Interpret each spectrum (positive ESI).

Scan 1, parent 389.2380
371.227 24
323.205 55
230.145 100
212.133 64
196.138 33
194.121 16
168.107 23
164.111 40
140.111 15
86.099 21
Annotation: Mass differences fit H2O to 371.227. Eluted at 2.4 min.

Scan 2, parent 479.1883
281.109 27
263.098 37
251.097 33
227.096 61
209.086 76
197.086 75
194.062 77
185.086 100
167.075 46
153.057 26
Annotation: Ion formula probably C22H32NaO10+. This spectrum alone may not be enough to confirm it. Much of the strong signal is not assigned to this ion. Eluted at 2.5 min.

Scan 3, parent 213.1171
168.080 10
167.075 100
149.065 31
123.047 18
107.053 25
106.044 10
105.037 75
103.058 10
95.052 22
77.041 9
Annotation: Mass differences fit C2H6O to 167.075. Eluted at 2.5 min.

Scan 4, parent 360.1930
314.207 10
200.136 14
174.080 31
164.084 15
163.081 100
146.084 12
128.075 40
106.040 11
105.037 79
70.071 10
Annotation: Ion formula C19H26N3O4+; adduct and structure open. A better scan would help confirm this. Much of the strong signal is not assigned to this ion. Eluted at 3.0 min.

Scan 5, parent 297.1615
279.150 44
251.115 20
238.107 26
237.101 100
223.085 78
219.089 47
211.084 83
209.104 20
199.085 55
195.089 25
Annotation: Ion C18H21N2O2+, likely [M+H]+ of C18H20N2O2; structure open. Much of the strong signal is not assigned to this ion. Eluted at 3.8 min.

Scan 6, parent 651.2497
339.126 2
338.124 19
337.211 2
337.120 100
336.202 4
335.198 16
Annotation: Ion formula probably C34H36N4NaO8+. (p = 0.64). Eluted at 4.3 min.

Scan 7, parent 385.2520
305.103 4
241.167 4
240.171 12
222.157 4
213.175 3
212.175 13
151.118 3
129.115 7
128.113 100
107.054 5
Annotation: Ion formula probably C17H33N6O4+. A better scan would help confirm this. Eluted at 4.2 min.

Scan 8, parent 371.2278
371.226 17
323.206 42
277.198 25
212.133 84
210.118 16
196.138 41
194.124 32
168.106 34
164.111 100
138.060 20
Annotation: Unassigned. Eluted at 2.4 min.

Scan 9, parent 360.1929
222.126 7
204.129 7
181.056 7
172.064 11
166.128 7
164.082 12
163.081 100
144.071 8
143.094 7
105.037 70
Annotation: Ion formula probably C19H26N3O4+. Another ion of the same compound would help confirm this. Much of the strong signal is not assigned to this ion. Eluted at 2.9 min.

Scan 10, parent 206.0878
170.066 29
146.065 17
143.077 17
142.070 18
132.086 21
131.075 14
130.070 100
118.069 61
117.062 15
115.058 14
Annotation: Mass differences fit 2 H2O to 170.066, CH2O2 + H2O to 142.070. Eluted at 3.1 min.

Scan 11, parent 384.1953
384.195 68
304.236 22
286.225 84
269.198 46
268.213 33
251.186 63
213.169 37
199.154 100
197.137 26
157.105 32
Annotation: Candidate ion formulas, none certain: C18H30N3O4S+, score 0.62. The first would be C18H29N3O4S as [M+H]+. Assuming C18H30N3O4S+: fragments: 304.236 C18H30N3O+, 213.169 C13H25S+, 199.154 C12H23S+, 197.137 C12H21S+, 157.105 C9H17S+. Mass differences fit SO3 to 304.236. Eluted at 2.7 min.

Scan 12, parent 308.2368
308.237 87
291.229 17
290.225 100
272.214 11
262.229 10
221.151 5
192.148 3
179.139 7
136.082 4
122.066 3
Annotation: Candidate ion formulas, none certain: C17H30N3O2+, score 0.21. Mass differences fit H2O to 290.225, 2 H2O to 272.214. Eluted at 4.2 min.

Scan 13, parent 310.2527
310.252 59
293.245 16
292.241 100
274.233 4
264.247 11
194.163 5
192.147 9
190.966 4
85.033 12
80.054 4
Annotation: Mass differences fit H2O to 292.241, CH2O2 to 264.247. Eluted at 4.2 min.

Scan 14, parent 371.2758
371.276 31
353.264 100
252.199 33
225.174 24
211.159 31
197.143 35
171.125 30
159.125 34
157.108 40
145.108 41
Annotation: Mass differences fit H2O to 353.264. Eluted at 4.2 min.

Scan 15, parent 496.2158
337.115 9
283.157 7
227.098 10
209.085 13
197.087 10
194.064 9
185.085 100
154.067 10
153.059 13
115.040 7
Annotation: Candidate ion formulas, none certain: C28H34NO5S+, score 0.23. Eluted at 2.5 min.

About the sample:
Organism or sample type: Homo sapiens
Mass spectrometer: maXis
Preparation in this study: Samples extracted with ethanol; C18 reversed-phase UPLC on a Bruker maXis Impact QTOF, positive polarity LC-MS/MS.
Clinical group: healthy late preterm infant
Method: C18 RP-UPLC maXis Impact positive mode
Material: feces
MassIVE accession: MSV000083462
